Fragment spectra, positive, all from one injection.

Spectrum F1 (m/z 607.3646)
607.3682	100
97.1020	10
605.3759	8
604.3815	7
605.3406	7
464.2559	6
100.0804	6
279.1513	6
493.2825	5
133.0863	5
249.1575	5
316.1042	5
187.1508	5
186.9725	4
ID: Ion formula probably C28H56NaO12+. This ion alone may not settle the call. It comes off at 5.0 min.

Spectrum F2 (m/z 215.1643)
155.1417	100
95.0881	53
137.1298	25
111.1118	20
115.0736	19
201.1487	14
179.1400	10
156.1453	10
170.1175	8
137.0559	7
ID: C12H23O3+; most likely C12H22O3 as [M+H]+. No structure assigned. It comes off at 5.1 min.

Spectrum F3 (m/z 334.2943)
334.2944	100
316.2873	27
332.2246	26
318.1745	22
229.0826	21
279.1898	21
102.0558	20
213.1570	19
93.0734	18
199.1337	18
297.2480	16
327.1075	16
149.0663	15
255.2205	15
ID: Ion formula probably C18H40NO4+. It comes off at 5.0 min.

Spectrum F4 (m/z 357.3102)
254.2474	100	C16H32NO+
357.3088	27	precursor
255.2522	16
191.1433	4	C13H19O+
355.2128	3
292.2648	3
176.1026	3
311.2049	3
337.1664	2
297.1101	2
255.2217	2
257.2002	2
254.2970	2
227.1167	2
ID: C20H41N2O3+; most likely C20H40N2O3 as [M+H]+. No structure assigned. It comes off at 4.9 min.

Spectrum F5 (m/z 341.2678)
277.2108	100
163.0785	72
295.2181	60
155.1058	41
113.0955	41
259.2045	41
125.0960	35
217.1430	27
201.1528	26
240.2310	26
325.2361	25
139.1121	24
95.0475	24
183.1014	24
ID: Ion formula probably C20H37O4+. Some main peaks are unassigned, so the spectrum may be mixed. It comes off at 5.2 min.

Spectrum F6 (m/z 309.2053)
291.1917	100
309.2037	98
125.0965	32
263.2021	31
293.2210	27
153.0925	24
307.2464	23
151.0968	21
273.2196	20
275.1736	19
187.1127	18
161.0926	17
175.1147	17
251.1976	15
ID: Ion formula probably C18H29O4+. It comes off at 5.1 min.

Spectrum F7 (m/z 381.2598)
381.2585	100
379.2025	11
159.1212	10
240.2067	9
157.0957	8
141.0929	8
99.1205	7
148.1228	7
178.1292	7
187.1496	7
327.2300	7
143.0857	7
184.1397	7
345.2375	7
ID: Mass differences fit 2 H2O to 345.2375, 3 H2O to 327.2300. By mass alone: 143.0857 C11H11+. No confident formula. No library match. It comes off at 5.1 min.

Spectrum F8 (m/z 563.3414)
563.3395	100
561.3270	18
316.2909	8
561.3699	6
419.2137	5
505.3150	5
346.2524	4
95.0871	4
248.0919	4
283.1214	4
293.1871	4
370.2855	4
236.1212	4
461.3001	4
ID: The ion is C26H52NaO11+. This ion alone may not settle the call. It comes off at 5.0 min.

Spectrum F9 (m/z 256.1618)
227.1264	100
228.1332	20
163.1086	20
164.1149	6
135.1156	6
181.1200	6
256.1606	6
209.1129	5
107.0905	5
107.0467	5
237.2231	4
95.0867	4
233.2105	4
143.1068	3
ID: Ion formula probably C14H23O4+. The selected precursor is its M+1 isotope peak. It comes off at 4.9 min.

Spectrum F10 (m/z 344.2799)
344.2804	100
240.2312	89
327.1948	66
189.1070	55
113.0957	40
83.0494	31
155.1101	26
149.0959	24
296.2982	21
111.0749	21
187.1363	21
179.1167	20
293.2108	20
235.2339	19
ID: Ion formula probably C19H38NO4+. Some main peaks are unassigned, so the spectrum may be mixed. It comes off at 5.2 min.

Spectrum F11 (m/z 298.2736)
280.2639	100	C18H34NO+
298.2707	43	precursor
281.2664	15
278.2482	10
197.1920	7
279.2515	5
221.2251	5	C16H29+
264.2392	4
263.2527	4
262.2502	4
207.1712	4
184.2115	4
146.1040	3
166.0914	3
ID: C18H36NO2+; most likely C18H35NO2 as [M+H]+. No structure assigned. It comes off at 5.0 min.

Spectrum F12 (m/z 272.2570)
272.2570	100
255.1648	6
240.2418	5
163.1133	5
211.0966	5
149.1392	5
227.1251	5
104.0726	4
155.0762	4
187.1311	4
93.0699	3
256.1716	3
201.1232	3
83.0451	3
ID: The ion is C16H34NO2+. A better scan would help confirm this. It comes off at 4.9 min.

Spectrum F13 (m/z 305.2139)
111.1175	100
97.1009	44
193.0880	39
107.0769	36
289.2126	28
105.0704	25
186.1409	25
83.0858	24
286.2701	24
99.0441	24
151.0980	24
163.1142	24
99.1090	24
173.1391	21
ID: Ion formula probably C16H33O3S+. A better scan would help confirm this. It comes off at 5.2 min.

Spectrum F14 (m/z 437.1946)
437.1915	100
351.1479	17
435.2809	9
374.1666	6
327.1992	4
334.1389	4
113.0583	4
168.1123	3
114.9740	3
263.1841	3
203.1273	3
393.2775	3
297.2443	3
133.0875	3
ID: Ion formula probably C24H30NaO6+. A better scan would help confirm this. It comes off at 5.2 min.

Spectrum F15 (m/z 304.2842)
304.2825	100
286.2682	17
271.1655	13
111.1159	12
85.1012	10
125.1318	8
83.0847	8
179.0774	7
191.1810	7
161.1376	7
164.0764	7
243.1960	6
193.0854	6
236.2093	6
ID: Ion formula probably C17H38NO3+. It comes off at 5.2 min.

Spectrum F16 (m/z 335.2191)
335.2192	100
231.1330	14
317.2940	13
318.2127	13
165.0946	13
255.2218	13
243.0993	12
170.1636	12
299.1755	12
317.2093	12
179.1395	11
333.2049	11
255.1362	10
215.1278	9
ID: Ion formula probably C20H31O4+. A better scan would help confirm this. It comes off at 5.1 min.

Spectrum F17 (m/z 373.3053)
254.2459	100	C16H32NO+
373.3056	51	precursor
255.2487	26
95.0484	5	C6H7O+
355.2012	5
239.1661	4
267.1863	4
123.0446	4
236.9980	3
173.1133	3
267.1628	3
175.1123	3
211.1700	3
146.0770	3
ID: [M+H]+ of C20H40N2O4; a weak lead is CCCCCCCCCCCCCC(=O)NCCN(CCO)CC(=O)O or something close to it. Likely class: Carboxylic acids and derivatives. A better scan would help confirm this. It comes off at 5.2 min.
Chance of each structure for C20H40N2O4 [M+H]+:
  CCCCCCCCCCCCCC(=O)NCCN(CCO)CC(=O)O, p=0.56
  none of these, p=0.44

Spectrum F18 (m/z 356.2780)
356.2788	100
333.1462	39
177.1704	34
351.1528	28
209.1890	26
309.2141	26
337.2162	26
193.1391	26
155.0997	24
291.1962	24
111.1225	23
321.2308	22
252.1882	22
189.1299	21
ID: Ion formula probably C20H38NO4+. A better scan would help confirm this. Some main peaks are unassigned, so the spectrum may be mixed. It comes off at 5.2 min.

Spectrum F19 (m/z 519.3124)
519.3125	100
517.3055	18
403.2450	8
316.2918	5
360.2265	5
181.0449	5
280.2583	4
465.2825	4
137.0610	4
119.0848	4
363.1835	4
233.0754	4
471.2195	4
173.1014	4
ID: Ion formula probably C24H48NaO10+. This ion alone may not settle the call. It comes off at 5.0 min.

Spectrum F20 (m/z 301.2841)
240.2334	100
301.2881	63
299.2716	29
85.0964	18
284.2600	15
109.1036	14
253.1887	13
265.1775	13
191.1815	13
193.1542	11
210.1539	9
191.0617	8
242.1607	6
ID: Tentative formulas, best first: C17H37N2O2+ (score 0.38, explains 28%). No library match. It comes off at 5.1 min.

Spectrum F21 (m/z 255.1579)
227.1265	100	C12H19O4+
163.1122	37	C11H15O+
255.1608	33	precursor
181.1236	10
228.1312	10
237.2238	8
85.1014	6	C6H13+
219.2064	5
135.1150	5
139.0391	5	C7H7O3+
195.1866	4
107.0880	4
145.1140	4
191.1206	4
ID: Ion formula probably C14H23O4+. A better scan would help confirm this. It comes off at 4.9 min.
Chance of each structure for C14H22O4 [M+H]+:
  ethyl 2-hydroxy-4-oxo-6-pentylcyclohex-2-ene-1-carboxylate, CCCCCC1CC(=O)C=C(O)C1C(=O)OCC, p=0.04
  CCOC(=O)CC1(C)CCC2C1C(=O)OC2(C)C, p=0.03
  CCCC12CCC(O1)C(C)(C(=O)OCC)C(=O)C2, p=0.03
  none of these, p=0.90

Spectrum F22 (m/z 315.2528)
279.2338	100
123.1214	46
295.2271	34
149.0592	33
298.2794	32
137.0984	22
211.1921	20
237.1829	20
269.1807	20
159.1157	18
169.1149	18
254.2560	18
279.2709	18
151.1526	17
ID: C18H35O4+; most likely C18H34O4 as [M+H]+. No structure assigned. Some main peaks are unassigned, so the spectrum may be mixed. It comes off at 5.2 min.

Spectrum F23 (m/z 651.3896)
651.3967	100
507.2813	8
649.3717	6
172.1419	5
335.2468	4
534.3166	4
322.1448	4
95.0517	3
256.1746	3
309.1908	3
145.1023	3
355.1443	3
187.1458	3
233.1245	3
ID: Ion formula probably C30H60NaO13+. This ion alone may not settle the call. It comes off at 5.0 min.

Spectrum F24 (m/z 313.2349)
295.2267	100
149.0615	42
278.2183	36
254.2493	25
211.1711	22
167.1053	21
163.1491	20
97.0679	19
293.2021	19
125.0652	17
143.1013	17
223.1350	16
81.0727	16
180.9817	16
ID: Ion formula probably C18H33O4+. A better scan would help confirm this. Some main peaks are unassigned, so the spectrum may be mixed. It comes off at 5.2 min.

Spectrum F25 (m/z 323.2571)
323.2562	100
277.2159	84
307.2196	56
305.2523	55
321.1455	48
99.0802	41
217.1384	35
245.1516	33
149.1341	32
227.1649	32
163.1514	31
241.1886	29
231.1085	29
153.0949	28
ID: Ion formula probably C20H35O3+. Some main peaks are unassigned, so the spectrum may be mixed. It comes off at 5.1 min.

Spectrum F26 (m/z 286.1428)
286.1429	100	precursor
201.0555	44	C12H9O3+
240.2357	7
171.0411	4
135.0439	3	C8H7O2+
202.0524	3
159.0507	2
173.0558	2
203.0632	2
112.0751	1
123.1103	1
268.1700	1
225.2255	1
268.2717	1
ID: The ion is C17H20NO3+. A better scan would help confirm this. It comes off at 5.0 min.

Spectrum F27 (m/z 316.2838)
280.2618	100	C18H34NO+
316.2832	53	precursor
227.1292	33
250.2523	28	C17H32N+
298.2729	24	C18H36NO2+
173.1131	16
149.0558	15
256.1664	12
251.2028	8
163.1116	8	C11H15O+
255.1573	8
150.0583	7
281.2673	7
155.1073	6	C9H15O2+
ID: C18H38NO3+; most likely C18H37NO3 as [M+H]+. No structure assigned. It comes off at 4.9 min.

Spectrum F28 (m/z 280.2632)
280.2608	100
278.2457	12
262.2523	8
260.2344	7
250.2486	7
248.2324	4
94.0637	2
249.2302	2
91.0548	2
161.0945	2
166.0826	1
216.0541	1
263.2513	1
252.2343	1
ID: Ion formula probably C18H34NO+. A better scan would help confirm this. It comes off at 5.0 min.

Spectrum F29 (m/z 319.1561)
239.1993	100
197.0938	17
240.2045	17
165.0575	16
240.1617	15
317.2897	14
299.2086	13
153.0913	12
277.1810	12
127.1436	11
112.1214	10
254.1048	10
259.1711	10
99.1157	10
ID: Mass differences fit SO3 to 239.1993. By mass alone: 99.1157 C7H15+. No confident formula. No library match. It comes off at 5.2 min.

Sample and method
Sample origin: Homo sapiens
Mass spectrometer: maXis
Preparation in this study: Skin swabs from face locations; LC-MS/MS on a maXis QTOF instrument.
This injection: material: facial skin swab; time: day 1, 24 hours after first use; treatment: Colgate facial cleanser
Dataset: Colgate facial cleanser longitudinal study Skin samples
Keywords: Facial cleanser, skin, temporal
